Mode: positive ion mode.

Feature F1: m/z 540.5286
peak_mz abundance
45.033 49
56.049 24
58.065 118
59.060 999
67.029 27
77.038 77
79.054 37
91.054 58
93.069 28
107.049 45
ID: Small ions: 91.054 C7H7+, 77.038 C6H5+, 59.060 C2H7N2+, 58.065 C3H8N+. No formula scored well. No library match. Retention time: 312 s.

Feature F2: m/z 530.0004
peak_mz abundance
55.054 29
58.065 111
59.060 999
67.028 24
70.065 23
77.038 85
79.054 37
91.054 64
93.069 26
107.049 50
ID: Small ions: 107.049 C7H7O+, 91.054 C7H7+, 77.038 C6H5+, 59.060 C2H7N2+, 58.065 C3H8N+. No formula scored well. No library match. Retention time: 305 s.

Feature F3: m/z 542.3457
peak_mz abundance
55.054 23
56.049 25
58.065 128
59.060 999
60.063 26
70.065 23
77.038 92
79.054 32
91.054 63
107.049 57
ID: Small ions: 107.049 C7H7O+, 91.054 C7H7+, 77.038 C6H5+, 59.060 C2H7N2+, 58.065 C3H8N+. No formula scored well. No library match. Retention time: 297 s.

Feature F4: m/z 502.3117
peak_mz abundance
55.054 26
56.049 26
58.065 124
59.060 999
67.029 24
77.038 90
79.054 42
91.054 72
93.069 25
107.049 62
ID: Small ions: 107.049 C7H7O+, 91.054 C7H7+, 77.038 C6H5+, 59.060 C2H7N2+, 58.065 C3H8N+. Ranked ion formulas (unconfirmed): C24H44N3O8+, score 0.35. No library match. Retention time: 294 s.

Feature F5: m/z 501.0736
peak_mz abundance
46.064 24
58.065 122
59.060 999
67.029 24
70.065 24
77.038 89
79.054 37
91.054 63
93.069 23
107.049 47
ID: Small ions: 91.054 C7H7+, 77.038 C6H5+, 59.060 C2H7N2+, 58.065 C3H8N+. No formula scored well. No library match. Retention time: 300 s.

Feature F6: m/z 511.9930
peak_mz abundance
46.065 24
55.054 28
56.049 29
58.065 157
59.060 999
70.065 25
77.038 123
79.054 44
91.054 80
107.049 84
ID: Small ions: 107.049 C7H7O+, 91.054 C7H7+, 59.060 C2H7N2+, 58.065 C3H8N+. No formula scored well. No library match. Retention time: 290 s.

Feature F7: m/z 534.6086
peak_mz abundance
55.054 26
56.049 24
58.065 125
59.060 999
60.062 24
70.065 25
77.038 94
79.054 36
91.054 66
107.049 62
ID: Small ions: 107.049 C7H7O+, 91.054 C7H7+, 77.038 C6H5+, 59.060 C2H7N2+, 58.065 C3H8N+. No formula scored well. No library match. Retention time: 298 s.

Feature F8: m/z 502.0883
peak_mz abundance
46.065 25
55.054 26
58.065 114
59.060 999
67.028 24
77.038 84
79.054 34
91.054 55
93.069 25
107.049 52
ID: Small ions: 107.049 C7H7O+, 91.054 C7H7+, 77.038 C6H5+, 59.060 C2H7N2+, 58.065 C3H8N+. No formula scored well. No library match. Retention time: 304 s.

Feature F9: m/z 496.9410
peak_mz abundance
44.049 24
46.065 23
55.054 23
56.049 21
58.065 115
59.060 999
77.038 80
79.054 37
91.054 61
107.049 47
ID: Small ions: 91.054 C7H7+, 77.038 C6H5+, 59.060 C2H7N2+, 58.065 C3H8N+. No formula scored well. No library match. Retention time: 307 s.

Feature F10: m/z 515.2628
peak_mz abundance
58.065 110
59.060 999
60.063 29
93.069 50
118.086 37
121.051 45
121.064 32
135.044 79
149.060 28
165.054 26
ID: Small ions: 59.060 C2H7N2+, 58.065 C3H8N+. No formula scored well. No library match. Retention time: 289 s.

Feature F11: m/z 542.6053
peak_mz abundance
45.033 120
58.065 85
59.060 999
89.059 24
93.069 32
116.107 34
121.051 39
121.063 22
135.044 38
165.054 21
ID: Small ions: 59.060 C2H7N2+, 58.065 C3H8N+. No formula scored well. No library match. Retention time: 313 s.

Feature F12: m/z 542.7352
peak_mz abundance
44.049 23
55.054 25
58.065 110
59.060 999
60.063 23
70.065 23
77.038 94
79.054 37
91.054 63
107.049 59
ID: Small ions: 107.049 C7H7O+, 91.054 C7H7+, 77.038 C6H5+, 59.060 C2H7N2+, 58.065 C3H8N+. No formula scored well. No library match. Retention time: 300 s.

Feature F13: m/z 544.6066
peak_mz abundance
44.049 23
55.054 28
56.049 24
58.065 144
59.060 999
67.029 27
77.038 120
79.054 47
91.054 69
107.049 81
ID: Small ions: 107.049 C7H7O+, 91.054 C7H7+, 77.038 C6H5+, 59.060 C2H7N2+, 58.065 C3H8N+. No formula scored well. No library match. Retention time: 292 s.

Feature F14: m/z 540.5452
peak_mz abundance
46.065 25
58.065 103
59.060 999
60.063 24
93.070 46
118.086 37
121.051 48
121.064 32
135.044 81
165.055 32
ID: Small ions: 59.060 C2H7N2+, 58.065 C3H8N+. Ranked ion formulas (unconfirmed): C33H70N3O2+, score 0.23. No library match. Retention time: 290 s.

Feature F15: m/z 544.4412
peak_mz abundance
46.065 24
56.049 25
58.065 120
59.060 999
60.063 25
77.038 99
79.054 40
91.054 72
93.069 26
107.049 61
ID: Small ions: 107.049 C7H7O+, 91.054 C7H7+, 59.060 C2H7N2+, 58.065 C3H8N+. No formula scored well. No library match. Retention time: 299 s.

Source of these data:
Organism listed for the study: Water
Sample: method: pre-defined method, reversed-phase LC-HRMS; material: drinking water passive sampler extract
